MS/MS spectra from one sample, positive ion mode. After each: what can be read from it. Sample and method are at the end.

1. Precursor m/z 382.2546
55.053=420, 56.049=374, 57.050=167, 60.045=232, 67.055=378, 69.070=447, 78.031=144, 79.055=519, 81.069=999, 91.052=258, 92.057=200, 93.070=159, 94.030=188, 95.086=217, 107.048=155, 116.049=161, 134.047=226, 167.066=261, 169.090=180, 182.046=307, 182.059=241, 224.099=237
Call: By mass alone: 116.049 C8H6N+, 95.086 C7H11+, 93.070 C7H9+, 79.055 C6H7+, 69.070 C5H9+, 67.055 C5H7+, 60.045 C2H6NO+, 56.049 C3H6N+, 55.053 C4H7+. No confident formula. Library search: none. Eluted at 97 s.

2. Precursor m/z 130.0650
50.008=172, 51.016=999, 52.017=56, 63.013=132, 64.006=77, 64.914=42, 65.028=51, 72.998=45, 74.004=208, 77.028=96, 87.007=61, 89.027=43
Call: Best ion formula, uncertain: C9H8N+. Some main peaks are unassigned, so the spectrum may be mixed. Eluted at 89 s.

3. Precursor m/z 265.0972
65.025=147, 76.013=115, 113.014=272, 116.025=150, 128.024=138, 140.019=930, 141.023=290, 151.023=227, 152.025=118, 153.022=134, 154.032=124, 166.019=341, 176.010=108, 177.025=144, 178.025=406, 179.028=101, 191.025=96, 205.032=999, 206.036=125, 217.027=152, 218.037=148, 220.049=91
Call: The ion is C16H13N2O2+. This scan alone may not settle the call. Some main peaks are unassigned, so the spectrum may be mixed. Eluted at 75 s.

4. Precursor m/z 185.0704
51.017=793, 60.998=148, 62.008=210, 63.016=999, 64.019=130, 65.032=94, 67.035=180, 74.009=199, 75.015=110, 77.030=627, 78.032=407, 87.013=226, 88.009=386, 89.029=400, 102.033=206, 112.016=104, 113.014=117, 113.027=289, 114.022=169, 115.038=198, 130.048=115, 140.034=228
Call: Best ion formula, uncertain: C11H9N2O+. This scan alone may not settle the call. Some main peaks are unassigned, so the spectrum may be mixed. Eluted at 91 s.

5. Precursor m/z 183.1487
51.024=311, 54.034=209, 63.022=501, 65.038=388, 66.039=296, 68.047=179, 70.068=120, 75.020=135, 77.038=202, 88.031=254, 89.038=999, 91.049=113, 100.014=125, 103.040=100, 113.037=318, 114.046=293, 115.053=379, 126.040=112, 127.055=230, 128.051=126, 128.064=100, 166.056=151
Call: Likely formula C10H18N2O ([M+H]+, ion C10H19N2O+). This scan alone may not settle the call. Confidence 0.75. Eluted at 70 s.
Fragment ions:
- 51.024 C4H3+
- 54.034 C3H4N+
- 63.022 C5H3+
- 65.038 C5H5+
- 77.038 C6H5+
- 89.038 C7H5+ loss of C3H14N2O

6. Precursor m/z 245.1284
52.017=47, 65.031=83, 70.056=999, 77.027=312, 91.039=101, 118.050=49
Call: The ion is C14H17N2O2+. This scan alone may not settle the call. Some main peaks are unassigned, so the spectrum may be mixed. Eluted at 71 s.

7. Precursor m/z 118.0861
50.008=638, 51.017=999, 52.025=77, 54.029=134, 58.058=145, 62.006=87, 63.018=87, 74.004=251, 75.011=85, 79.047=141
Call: The ion is C5H12NO2+. This scan alone may not settle the call. Some main peaks are unassigned, so the spectrum may be mixed. Eluted at 91 s.

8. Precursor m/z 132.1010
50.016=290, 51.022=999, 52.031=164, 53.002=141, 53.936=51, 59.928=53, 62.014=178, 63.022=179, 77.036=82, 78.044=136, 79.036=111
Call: The ion is C6H14NO2+. This scan alone may not settle the call. Confidence 0.91. Eluted at 94 s.
Fragment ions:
- 51.022 C4H3+ loss of C2H11NO2
- 53.002 C3HO+ loss of C3H13NO
- 63.022 C5H3+ loss of CH11NO2

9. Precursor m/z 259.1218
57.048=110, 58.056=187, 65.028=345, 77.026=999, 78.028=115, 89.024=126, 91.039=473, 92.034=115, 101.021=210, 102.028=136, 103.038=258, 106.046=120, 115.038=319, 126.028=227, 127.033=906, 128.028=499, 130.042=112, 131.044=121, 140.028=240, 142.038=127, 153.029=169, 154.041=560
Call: The ion is C18H15N2+. This scan alone may not settle the call. Some main peaks are unassigned, so the spectrum may be mixed. Eluted at 90 s.

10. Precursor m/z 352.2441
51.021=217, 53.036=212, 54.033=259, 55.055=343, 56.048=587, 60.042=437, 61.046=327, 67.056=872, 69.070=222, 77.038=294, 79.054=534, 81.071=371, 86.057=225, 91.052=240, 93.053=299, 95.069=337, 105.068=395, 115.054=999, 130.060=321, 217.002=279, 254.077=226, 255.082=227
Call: Best ion formula, uncertain: C20H34NO4+. Confidence 0.69. Eluted at 93 s.
Fragment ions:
- 54.033 C3H4N+
- 55.055 C4H7+
- 56.048 C3H6N+
- 67.056 C5H7+
- 69.070 C5H9+
- 77.038 C6H5+
- 79.054 C6H7+
- 81.071 C6H9+
- 91.052 C7H7+
- 93.053 C3H9O3+
- 115.054 C9H7+

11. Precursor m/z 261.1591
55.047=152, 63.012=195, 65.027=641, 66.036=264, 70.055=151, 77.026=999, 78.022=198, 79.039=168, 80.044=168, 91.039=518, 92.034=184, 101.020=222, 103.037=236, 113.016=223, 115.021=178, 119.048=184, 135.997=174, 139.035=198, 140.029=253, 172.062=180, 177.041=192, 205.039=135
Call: Best ion formula, uncertain: C15H21N2O2+. This scan alone may not settle the call. Some main peaks are unassigned, so the spectrum may be mixed. Eluted at 90 s.

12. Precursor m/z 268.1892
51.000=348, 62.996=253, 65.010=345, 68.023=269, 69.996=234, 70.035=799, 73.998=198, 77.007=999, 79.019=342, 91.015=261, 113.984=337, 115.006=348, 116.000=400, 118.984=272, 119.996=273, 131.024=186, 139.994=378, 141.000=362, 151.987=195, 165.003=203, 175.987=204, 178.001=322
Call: Best ion formula, uncertain: C15H26NO3+. This scan alone may not settle the call. Some main peaks are unassigned, so the spectrum may be mixed. Eluted at 98 s.

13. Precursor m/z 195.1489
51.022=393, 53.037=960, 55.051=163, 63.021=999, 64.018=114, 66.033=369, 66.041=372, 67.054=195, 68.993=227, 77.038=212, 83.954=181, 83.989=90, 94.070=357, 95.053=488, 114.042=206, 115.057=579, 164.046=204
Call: Best ion formula, uncertain: C11H19N2O+. Some main peaks are unassigned, so the spectrum may be mixed. Eluted at 93 s.

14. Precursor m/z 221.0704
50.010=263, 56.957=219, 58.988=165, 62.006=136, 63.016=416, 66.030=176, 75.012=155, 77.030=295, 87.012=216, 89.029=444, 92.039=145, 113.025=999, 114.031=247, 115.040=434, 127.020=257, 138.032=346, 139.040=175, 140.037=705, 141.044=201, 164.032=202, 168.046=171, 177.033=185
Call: The ion is C14H9N2O+. This scan alone may not settle the call. Some main peaks are unassigned, so the spectrum may be mixed. Eluted at 92 s.

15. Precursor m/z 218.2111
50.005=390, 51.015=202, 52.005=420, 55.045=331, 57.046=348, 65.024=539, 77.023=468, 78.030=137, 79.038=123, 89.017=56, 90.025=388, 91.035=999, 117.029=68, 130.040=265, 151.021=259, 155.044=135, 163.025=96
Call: Best ion formula, uncertain: C12H28NO2+. This scan alone may not settle the call. Some main peaks are unassigned, so the spectrum may be mixed. Eluted at 81 s.

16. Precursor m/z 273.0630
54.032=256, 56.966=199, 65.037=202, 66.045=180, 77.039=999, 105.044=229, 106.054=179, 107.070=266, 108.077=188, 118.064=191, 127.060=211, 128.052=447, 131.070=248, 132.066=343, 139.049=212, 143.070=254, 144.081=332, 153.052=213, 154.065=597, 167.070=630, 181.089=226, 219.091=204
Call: By mass alone: 107.070 C4H11O3+, 77.039 C6H5+, 54.032 C3H4N+. No confident formula. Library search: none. Eluted at 78 s.

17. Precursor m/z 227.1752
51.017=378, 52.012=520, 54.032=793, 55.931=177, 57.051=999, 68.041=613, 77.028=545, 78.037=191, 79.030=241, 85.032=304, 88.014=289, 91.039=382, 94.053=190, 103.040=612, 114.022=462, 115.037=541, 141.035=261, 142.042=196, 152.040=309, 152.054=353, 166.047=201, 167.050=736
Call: Best ion formula, uncertain: C12H23N2O2+. This scan alone may not settle the call. Some main peaks are unassigned, so the spectrum may be mixed. Eluted at 87 s.

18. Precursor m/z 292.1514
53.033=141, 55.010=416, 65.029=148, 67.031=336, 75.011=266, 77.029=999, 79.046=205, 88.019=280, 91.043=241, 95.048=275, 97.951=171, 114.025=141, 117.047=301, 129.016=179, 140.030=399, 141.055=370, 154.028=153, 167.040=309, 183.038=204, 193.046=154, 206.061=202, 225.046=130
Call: Best ion formula, uncertain: C16H22NO4+. This scan alone may not settle the call. Some main peaks are unassigned, so the spectrum may be mixed. Eluted at 88 s.

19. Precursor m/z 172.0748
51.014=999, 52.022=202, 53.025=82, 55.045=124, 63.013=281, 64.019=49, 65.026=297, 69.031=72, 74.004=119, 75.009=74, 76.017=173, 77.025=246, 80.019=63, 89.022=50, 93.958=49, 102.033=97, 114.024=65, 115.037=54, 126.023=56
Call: The ion is C11H10NO+. This scan alone may not settle the call. Some main peaks are unassigned, so the spectrum may be mixed. Eluted at 90 s.

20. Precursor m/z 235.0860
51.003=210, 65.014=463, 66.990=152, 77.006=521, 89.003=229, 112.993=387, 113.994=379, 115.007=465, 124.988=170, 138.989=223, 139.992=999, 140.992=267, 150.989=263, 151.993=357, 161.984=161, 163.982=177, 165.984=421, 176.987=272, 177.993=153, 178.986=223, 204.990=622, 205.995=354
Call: The ion is C15H11N2O+. This scan alone may not settle the call. Some main peaks are unassigned, so the spectrum may be mixed. Eluted at 98 s.

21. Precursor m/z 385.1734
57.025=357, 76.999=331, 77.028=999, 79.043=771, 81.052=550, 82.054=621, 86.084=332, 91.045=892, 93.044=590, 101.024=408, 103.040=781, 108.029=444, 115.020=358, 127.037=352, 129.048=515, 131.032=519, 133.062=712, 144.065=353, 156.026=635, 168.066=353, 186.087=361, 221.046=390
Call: Best ion formula, uncertain: C21H25N2O5+. This ion alone may not settle the call. Eluted at 89 s.

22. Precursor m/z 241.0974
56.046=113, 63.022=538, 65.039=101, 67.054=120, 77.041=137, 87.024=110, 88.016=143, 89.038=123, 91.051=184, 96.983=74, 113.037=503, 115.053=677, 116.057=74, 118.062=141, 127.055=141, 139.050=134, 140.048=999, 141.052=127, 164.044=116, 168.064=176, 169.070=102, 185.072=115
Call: Best ion formula, uncertain: C14H13N2O2+. This scan alone may not settle the call. Confidence 0.68. Eluted at 97 s.
Fragment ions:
- 63.022 C5H3+
- 65.039 C5H5+
- 67.054 C5H7+
- 89.038 C7H5+
- 91.051 C2H7N2O2+
- 113.037 C9H5+
- 115.053 C9H7+
- 127.055 C10H7+
- 139.050 C6H7N2O2+
- 140.048 C10H6N+
- 185.072 C11H9N2O+ loss of C3H4O
Ranked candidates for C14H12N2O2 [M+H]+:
- CCOC(=O)c1cc2c(cn1)[nH]c1ccccc12 (0.21)
- ethyl (E)-2-cyano-3-(1H-indol-3-yl)prop-2-enoate, CCOC(=O)C(C#N)=Cc1c[nH]c2ccccc12 (0.03)
- something else (0.76)

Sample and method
Organism: Antarctic bacteria
Mass spectrometer: Agilent QTOF
Sample metadata: medium: M2; treatment: lipopolysaccharide (LPS)
Title: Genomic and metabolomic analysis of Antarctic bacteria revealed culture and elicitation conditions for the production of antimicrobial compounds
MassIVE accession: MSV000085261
